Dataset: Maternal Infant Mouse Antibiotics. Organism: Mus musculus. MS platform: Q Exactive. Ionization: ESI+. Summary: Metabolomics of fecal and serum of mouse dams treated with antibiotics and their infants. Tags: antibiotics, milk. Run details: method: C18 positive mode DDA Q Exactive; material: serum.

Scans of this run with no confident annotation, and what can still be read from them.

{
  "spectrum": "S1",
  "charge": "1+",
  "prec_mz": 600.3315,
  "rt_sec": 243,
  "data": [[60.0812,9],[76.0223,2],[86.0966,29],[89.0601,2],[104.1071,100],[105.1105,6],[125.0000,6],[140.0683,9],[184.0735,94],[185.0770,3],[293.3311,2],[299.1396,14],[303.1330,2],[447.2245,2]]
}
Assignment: C30H51NO9P+; most likely C30H50NO9P as [M+H]+. No structure assigned. Likely class: Glycerophospholipids.
Peak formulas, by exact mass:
  m/z 60.0812 C3H10N+
  m/z 86.0966 C5H12N+
  m/z 104.1071 C5H14NO+
  m/z 125.0000 C2H6O4P+
  m/z 184.0735 C5H15NO4P+

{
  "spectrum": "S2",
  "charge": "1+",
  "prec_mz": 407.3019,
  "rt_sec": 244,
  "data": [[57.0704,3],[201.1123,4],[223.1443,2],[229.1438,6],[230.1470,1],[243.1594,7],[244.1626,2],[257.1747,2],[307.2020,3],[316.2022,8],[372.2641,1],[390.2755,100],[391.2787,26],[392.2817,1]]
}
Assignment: C22H39N4O3+; most likely C22H35N3O3 as [M+NH4]+. No structure assigned.
Peak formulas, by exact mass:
  m/z 390.2755 C22H36N3O3+ loss of NH3

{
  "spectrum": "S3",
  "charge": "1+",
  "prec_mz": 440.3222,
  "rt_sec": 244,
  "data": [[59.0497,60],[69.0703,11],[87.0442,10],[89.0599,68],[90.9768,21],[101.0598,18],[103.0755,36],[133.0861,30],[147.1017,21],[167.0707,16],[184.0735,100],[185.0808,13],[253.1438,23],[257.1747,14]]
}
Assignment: Fragments with one fitting formula: 167.0707 C9H11O3+, 147.1017 C7H15O3+, 133.0861 C6H13O3+, 103.0755 C5H11O2+, 101.0598 C5H9O2+, 89.0599 C4H9O2+, 87.0442 C4H7O2+, 69.0703 C5H9+, 59.0497 C3H7O+. Possible markers: 133.0861 (polyethylene glycol unit), 89.0599 (polyethylene glycol unit). No formula scored well. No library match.

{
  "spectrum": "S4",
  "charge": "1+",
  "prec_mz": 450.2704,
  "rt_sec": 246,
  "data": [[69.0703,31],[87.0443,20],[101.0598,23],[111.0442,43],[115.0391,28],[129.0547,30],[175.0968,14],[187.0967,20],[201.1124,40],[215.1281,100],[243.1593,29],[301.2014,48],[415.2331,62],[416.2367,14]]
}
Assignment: Best ion formula, uncertain: C21H40NO9+.
Peak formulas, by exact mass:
  m/z 69.0703 C5H9+
  m/z 87.0443 C4H7O2+
  m/z 101.0598 C5H9O2+
  m/z 111.0442 C6H7O2+
  m/z 115.0391 C5H7O3+
  m/z 129.0547 C6H9O3+
  m/z 175.0968 C8H15O4+
  m/z 187.0967 C9H15O4+
  m/z 201.1124 C10H17O4+
  m/z 215.1281 C11H19O4+
  m/z 243.1593 C13H23O4+
  m/z 301.2014 C16H29O5+
  m/z 415.2331 C21H35O8+ loss of H2O + NH3

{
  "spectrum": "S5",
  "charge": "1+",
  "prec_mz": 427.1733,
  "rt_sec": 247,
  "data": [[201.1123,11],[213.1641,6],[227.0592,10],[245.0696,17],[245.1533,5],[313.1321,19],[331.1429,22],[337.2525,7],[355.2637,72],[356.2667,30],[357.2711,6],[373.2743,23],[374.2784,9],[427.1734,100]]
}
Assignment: Best ion formula, uncertain: C19H32KO8+. This ion alone may not settle the call. Much of the strong signal is not assigned to this ion.

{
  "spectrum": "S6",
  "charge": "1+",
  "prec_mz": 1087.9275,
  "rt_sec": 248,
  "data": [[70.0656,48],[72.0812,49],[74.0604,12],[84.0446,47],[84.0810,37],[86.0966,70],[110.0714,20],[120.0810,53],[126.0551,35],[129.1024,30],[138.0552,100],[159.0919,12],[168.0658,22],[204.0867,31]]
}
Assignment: Fragments with one fitting formula: 168.0658 C8H10NO3+, 159.0919 C10H11N2+, 138.0552 C7H8NO2+, 129.1024 C6H13N2O+, 126.0551 C6H8NO2+, 120.0810 C8H10N+, 110.0714 C5H8N3+, 86.0966 C5H12N+, 84.0810 C5H10N+, 84.0446 C4H6NO+, 74.0604 C3H8NO+, 72.0812 C4H10N+, 70.0656 C4H8N+. Possible markers: 120.0810 (phenylalanine immonium), 110.0714 (histidine immonium), 86.0966 (leucine or isoleucine immonium). No formula scored well. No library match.

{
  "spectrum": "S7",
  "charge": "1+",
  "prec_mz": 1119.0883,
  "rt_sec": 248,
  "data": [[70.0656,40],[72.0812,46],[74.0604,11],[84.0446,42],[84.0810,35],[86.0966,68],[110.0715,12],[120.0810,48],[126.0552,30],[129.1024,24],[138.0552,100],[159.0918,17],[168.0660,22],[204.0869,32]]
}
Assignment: Fragments with one fitting formula: 168.0660 C8H10NO3+, 159.0918 C10H11N2+, 138.0552 C7H8NO2+, 129.1024 C6H13N2O+, 126.0552 C6H8NO2+, 120.0810 C8H10N+, 110.0715 C5H8N3+, 86.0966 C5H12N+, 84.0810 C5H10N+, 84.0446 C4H6NO+, 74.0604 C3H8NO+, 72.0812 C4H10N+, 70.0656 C4H8N+. Possible markers: 159.0918 (tryptophan immonium), 120.0810 (phenylalanine immonium), 86.0966 (leucine or isoleucine immonium). No formula scored well. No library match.

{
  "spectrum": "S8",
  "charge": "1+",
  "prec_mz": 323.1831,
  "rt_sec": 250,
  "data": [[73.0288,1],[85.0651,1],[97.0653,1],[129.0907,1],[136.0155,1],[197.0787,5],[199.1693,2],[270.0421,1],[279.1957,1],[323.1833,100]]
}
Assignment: Best ion formula, uncertain: C16H28NaO5+. This ion alone may not settle the call.
Peak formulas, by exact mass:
  m/z 73.0288 C3H5O2+
  m/z 85.0651 C5H9O+
  m/z 97.0653 C6H9O+
  m/z 129.0907 C7H13O2+
  m/z 197.0787 C8H14NaO4+
  m/z 199.1693 C12H23O2+
  m/z 323.1833 C16H28NaO5+ (precursor)

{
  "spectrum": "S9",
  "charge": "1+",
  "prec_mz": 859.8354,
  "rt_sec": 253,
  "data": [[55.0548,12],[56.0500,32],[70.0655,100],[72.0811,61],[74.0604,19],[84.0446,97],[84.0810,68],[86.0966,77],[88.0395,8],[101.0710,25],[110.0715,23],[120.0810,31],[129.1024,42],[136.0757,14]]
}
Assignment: Fragments with one fitting formula: 136.0757 C8H10NO+, 129.1024 C6H13N2O+, 120.0810 C8H10N+, 110.0715 C5H8N3+, 101.0710 C4H9N2O+, 88.0395 C3H6NO2+, 86.0966 C5H12N+, 84.0810 C5H10N+, 84.0446 C4H6NO+, 74.0604 C3H8NO+, 72.0811 C4H10N+, 70.0655 C4H8N+, 56.0500 C3H6N+, 55.0548 C4H7+. Possible markers: 120.0810 (phenylalanine immonium), 110.0715 (histidine immonium), 86.0966 (leucine or isoleucine immonium). No formula scored well. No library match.

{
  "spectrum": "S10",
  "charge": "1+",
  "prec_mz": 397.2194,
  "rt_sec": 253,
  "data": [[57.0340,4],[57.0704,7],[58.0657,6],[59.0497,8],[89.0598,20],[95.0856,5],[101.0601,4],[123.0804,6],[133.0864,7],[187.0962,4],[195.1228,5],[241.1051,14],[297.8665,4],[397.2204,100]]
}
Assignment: Fragments with one fitting formula: 133.0864 C6H13O3+, 123.0804 C8H11O+, 101.0601 C5H9O2+, 95.0856 C7H11+, 89.0598 C4H9O2+, 59.0497 C3H7O+, 58.0657 C3H8N+, 57.0704 C4H9+, 57.0340 C3H5O+. Possible markers: 133.0864 (polyethylene glycol unit), 89.0598 (polyethylene glycol unit). No formula scored well. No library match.

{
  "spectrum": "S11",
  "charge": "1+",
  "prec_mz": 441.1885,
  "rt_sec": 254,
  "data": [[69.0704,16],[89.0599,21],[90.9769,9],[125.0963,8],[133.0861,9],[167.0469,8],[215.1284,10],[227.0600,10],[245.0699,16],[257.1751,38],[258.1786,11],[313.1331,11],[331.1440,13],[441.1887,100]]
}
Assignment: C20H34KO8+; most likely C20H34O8 as [M+K]+. No structure assigned. This ion alone may not settle the call.
Peak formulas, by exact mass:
  m/z 69.0704 C5H9+
  m/z 89.0599 C4H9O2+
  m/z 125.0963 C8H13O+
  m/z 133.0861 C6H13O3+
  m/z 167.0469 C7H12KO2+
  m/z 215.1284 C11H19O4+
  m/z 257.1751 C14H25O4+
  m/z 441.1887 C20H34KO8+ (precursor)

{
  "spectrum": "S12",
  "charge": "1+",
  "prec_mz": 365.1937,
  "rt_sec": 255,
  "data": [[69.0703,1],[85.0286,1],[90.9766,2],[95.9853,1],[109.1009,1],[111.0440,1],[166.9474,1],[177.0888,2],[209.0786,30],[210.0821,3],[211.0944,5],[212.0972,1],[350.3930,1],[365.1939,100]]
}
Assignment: C18H30NaO6+; most likely C18H30O6 as [M+Na]+. No structure assigned.
Peak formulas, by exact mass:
  m/z 69.0703 C5H9+
  m/z 177.0888 C9H14NaO2+
  m/z 209.0786 C9H14NaO4+
  m/z 211.0944 C9H16NaO4+
  m/z 365.1939 C18H30NaO6+ (precursor)

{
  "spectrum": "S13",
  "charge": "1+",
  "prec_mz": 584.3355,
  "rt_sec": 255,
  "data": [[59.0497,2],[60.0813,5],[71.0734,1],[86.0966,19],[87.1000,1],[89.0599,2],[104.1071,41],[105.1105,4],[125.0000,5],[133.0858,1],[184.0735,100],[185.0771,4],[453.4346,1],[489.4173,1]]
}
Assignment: Tentatively the lipid LPC 22:6;O (C30H50NO8P, [M+H]+).
Peak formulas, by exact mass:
  m/z 60.0813 C3H10N+
  m/z 86.0966 C5H12N+
  m/z 104.1071 C5H14NO+
  m/z 125.0000 C2H6O4P+
  m/z 184.0735 C5H15NO4P+

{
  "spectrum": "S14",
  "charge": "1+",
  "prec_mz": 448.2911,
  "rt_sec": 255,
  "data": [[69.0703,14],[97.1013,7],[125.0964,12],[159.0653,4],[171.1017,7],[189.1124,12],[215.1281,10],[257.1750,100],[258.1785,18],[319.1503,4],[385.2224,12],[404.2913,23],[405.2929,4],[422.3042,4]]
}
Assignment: C22H42NO8+; most likely C22H38O8 as [M+NH4]+. No structure assigned.
Peak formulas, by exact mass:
  m/z 69.0703 C5H9+
  m/z 97.1013 C7H13+
  m/z 125.0964 C8H13O+
  m/z 159.0653 C7H11O4+
  m/z 171.1017 C9H15O3+
  m/z 189.1124 C9H17O4+
  m/z 215.1281 C11H19O4+
  m/z 257.1750 C14H25O4+
  m/z 385.2224 C20H33O7+ loss of C2H9NO
Possible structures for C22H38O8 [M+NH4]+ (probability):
  CC(C)(COC(=O)CCCCCCCC(=O)O)COC(=O)CCCCCCC(=O)O (in silico): 0.12
  none of these: 0.88

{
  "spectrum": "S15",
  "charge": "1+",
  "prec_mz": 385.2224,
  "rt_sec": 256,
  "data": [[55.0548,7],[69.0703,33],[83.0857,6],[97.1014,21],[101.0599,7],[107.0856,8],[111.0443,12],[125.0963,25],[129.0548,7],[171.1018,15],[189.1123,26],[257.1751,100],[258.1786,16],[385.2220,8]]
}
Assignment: Best ion formula, uncertain: C20H33O7+. This ion alone may not settle the call.
Peak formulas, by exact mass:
  m/z 55.0548 C4H7+
  m/z 69.0703 C5H9+
  m/z 83.0857 C6H11+
  m/z 97.1014 C7H13+
  m/z 101.0599 C5H9O2+
  m/z 107.0856 C8H11+
  m/z 111.0443 C6H7O2+
  m/z 125.0963 C8H13O+
  m/z 129.0548 C6H9O3+
  m/z 171.1018 C9H15O3+
  m/z 189.1123 C9H17O4+
  m/z 257.1751 C14H25O4+
  m/z 385.2220 C20H33O7+ (precursor)

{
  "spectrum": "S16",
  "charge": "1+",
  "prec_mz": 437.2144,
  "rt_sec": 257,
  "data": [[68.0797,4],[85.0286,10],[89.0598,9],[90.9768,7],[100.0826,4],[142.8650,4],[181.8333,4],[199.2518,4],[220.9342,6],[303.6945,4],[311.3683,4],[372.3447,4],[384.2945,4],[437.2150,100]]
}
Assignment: Best ion formula, uncertain: C21H34NaO8+. This ion alone may not settle the call.

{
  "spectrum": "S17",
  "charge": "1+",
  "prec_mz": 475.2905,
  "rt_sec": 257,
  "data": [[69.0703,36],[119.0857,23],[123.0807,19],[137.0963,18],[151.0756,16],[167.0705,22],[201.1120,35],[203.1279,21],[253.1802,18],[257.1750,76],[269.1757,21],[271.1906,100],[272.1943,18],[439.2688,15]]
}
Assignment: Best ion formula, uncertain: C24H43O9+.
Peak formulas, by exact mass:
  m/z 69.0703 C5H9+
  m/z 119.0857 C9H11+
  m/z 123.0807 C8H11O+
  m/z 137.0963 C9H13O+
  m/z 151.0756 C9H11O2+
  m/z 167.0705 C9H11O3+
  m/z 201.1120 C10H17O4+
  m/z 203.1279 C10H19O4+
  m/z 253.1802 C15H25O3+
  m/z 257.1750 C14H25O4+
  m/z 269.1757 C15H25O4+
  m/z 271.1906 C15H27O4+
  m/z 439.2688 C24H39O7+ loss of 2 H2O

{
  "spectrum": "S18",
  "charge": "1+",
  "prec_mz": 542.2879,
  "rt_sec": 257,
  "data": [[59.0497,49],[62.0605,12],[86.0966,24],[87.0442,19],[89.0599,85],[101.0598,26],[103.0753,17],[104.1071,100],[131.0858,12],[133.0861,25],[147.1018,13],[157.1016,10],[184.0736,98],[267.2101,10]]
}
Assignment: Fragments with one fitting formula: 157.1016 C12H13+, 147.1018 C7H15O3+, 133.0861 C6H13O3+, 131.0858 C10H11+, 104.1071 C5H14NO+, 103.0753 C5H11O2+, 101.0598 C5H9O2+, 89.0599 C4H9O2+, 87.0442 C4H7O2+, 86.0966 C5H12N+, 62.0605 C2H8NO+, 59.0497 C3H7O+. Possible markers: 133.0861 (polyethylene glycol unit), 104.1071 (choline), 89.0599 (polyethylene glycol unit). Candidate ion formulas, none certain: C27H45NO8P+ (97% of fragment height). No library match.

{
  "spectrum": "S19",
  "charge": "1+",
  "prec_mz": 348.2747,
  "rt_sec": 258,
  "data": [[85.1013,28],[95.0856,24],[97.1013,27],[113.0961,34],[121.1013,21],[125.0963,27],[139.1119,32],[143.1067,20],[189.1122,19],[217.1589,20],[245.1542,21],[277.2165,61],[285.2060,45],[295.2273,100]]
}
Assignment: Tentatively the lipid FA 18:1;O3 (C18H34O5, [M+NH4]+).
Peak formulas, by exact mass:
  m/z 85.1013 C6H13+
  m/z 95.0856 C7H11+
  m/z 97.1013 C7H13+
  m/z 113.0961 C7H13O+
  m/z 121.1013 C9H13+
  m/z 125.0963 C8H13O+
  m/z 139.1119 C9H15O+
  m/z 143.1067 C8H15O2+
  m/z 189.1122 C9H17O4+
  m/z 217.1589 C15H21O+
  m/z 277.2165 C18H29O2+ loss of H9NO3
  m/z 285.2060 C16H29O4+ loss of C2H9NO
  m/z 295.2273 C18H31O3+ loss of 2 H2O + NH3

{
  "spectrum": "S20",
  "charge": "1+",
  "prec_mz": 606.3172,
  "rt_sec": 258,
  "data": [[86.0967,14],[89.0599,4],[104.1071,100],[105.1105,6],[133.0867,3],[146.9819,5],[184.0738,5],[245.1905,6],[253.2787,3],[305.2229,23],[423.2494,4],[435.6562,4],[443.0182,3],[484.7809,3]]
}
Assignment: Tentatively the lipid LPC 22:6;O (C30H50NO8P, [M+Na]+). This ion alone may not settle the call.
Peak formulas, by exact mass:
  m/z 86.0967 C5H12N+
  m/z 104.1071 C5H14NO+
  m/z 146.9819 C2H5NaO4P+
  m/z 245.1905 C17H25O+

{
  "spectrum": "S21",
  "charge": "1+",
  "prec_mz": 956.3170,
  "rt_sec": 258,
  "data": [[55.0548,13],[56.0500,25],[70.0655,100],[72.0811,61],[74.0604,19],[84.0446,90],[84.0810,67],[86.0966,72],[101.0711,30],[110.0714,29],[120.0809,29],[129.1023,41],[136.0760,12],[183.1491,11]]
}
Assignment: Fragments with one fitting formula: 136.0760 C8H10NO+, 129.1023 C6H13N2O+, 120.0809 C8H10N+, 110.0714 C5H8N3+, 101.0711 C4H9N2O+, 86.0966 C5H12N+, 84.0810 C5H10N+, 84.0446 C4H6NO+, 74.0604 C3H8NO+, 72.0811 C4H10N+, 70.0655 C4H8N+, 56.0500 C3H6N+. Possible markers: 120.0809 (phenylalanine immonium), 110.0714 (histidine immonium), 86.0966 (leucine or isoleucine immonium). No formula scored well. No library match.

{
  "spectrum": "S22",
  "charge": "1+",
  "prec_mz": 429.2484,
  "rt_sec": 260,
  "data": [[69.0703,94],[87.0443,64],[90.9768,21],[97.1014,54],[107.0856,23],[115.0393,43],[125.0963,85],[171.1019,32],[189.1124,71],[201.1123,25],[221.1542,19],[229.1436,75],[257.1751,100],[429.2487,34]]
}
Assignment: C22H37O8+; most likely C22H36O8 as [M+H]+. No structure assigned.
Peak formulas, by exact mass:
  m/z 69.0703 C5H9+
  m/z 87.0443 C4H7O2+
  m/z 97.1014 C7H13+
  m/z 107.0856 C8H11+
  m/z 115.0393 C5H7O3+
  m/z 125.0963 C8H13O+
  m/z 171.1019 C9H15O3+
  m/z 189.1124 C9H17O4+
  m/z 201.1123 C10H17O4+
  m/z 221.1542 C14H21O2+
  m/z 229.1436 C12H21O4+
  m/z 257.1751 C14H25O4+
  m/z 429.2487 C22H37O8+ (precursor)

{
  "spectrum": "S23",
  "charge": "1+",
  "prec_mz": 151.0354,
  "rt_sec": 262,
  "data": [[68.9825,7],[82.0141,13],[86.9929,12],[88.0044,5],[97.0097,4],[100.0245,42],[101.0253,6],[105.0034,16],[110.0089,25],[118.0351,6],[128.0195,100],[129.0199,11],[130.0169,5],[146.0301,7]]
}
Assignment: Probably not a sample metabolite as such: magnesium adduct ion, MgC5H7N2O2+.

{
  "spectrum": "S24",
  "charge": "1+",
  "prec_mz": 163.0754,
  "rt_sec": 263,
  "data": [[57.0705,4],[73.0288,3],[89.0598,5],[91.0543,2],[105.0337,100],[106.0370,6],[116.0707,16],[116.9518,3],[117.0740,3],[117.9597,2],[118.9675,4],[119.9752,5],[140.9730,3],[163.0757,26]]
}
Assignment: Ion formula C10H11O2+; adduct and structure open. A better scan would help confirm this.
Peak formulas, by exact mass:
  m/z 105.0337 C7H5O+ loss of C3H6O
  m/z 163.0757 C10H11O2+ (precursor)
Possible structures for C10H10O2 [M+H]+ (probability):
  Benzoylacetone, CC(=O)CC(=O)c1ccccc1: 0.35
  Allyl benzoate, C=CCOC(=O)c1ccccc1: 0.16
  none of these: 0.49

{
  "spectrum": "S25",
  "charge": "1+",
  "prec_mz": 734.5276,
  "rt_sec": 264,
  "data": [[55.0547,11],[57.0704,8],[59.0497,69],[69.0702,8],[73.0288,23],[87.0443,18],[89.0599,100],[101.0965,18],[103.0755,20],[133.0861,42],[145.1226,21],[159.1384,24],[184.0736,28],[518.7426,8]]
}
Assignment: C35H76NO14+; most likely C35H72O14 as [M+NH4]+. No structure assigned. Likely class: Organooxygen compounds.
Peak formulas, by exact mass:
  m/z 55.0547 C4H7+
  m/z 57.0704 C4H9+
  m/z 59.0497 C3H7O+
  m/z 69.0702 C5H9+
  m/z 73.0288 C3H5O2+
  m/z 87.0443 C4H7O2+
  m/z 89.0599 C4H9O2+
  m/z 101.0965 C6H13O+
  m/z 103.0755 C5H11O2+
  m/z 133.0861 C6H13O3+
  m/z 145.1226 C8H17O2+
  m/z 159.1384 C9H19O2+
  m/z 184.0736 C9H12O4+•

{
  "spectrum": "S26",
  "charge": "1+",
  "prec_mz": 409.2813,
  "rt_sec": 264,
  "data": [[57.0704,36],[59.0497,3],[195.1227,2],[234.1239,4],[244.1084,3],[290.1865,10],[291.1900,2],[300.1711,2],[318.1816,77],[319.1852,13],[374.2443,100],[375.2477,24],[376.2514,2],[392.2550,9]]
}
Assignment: C21H37N4O4+; most likely C21H33N3O4 as [M+NH4]+. No structure assigned.
Peak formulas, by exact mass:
  m/z 57.0704 C4H9+
  m/z 290.1865 C16H24N3O2+
  m/z 374.2443 C21H32N3O3+ loss of H2O + NH3
  m/z 392.2550 C21H34N3O4+ loss of NH3
Possible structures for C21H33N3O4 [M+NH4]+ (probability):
  CC(C)(C)C(=O)Nc1cc(NC(=O)C(C)(C)C)c(O)c(NC(=O)C(C)(C)C)c1 (in silico): 0.19
  none of these: 0.81

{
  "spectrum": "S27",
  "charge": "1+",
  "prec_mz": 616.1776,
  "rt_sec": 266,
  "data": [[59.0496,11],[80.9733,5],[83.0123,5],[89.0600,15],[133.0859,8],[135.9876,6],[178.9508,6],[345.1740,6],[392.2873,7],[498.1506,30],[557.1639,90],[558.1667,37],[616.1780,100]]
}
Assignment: Fragments with one fitting formula: 133.0859 C6H13O3+, 89.0600 C4H9O2+, 59.0496 C3H7O+. Possible markers: 89.0600 (polyethylene glycol unit). No formula scored well. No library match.

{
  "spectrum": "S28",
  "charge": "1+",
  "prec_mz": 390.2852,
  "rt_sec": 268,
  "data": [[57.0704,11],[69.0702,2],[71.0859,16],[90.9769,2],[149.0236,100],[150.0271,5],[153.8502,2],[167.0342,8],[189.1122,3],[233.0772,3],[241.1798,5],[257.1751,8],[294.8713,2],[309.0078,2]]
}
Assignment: Fragments with one fitting formula: 71.0859 C5H11+, 57.0704 C4H9+. No formula scored well. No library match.

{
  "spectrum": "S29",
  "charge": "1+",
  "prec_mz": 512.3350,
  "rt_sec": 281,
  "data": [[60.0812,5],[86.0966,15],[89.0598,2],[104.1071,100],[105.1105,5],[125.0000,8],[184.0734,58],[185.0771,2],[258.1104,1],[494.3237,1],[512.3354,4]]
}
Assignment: Tentatively the lipid LPC 16:0;O (C24H50NO8P, [M+H]+).
Peak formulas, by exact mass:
  m/z 60.0812 C3H10N+
  m/z 86.0966 C5H12N+
  m/z 104.1071 C5H14NO+
  m/z 125.0000 C2H6O4P+
  m/z 184.0734 C5H15NO4P+
  m/z 512.3354 C24H51NO8P+ (precursor)
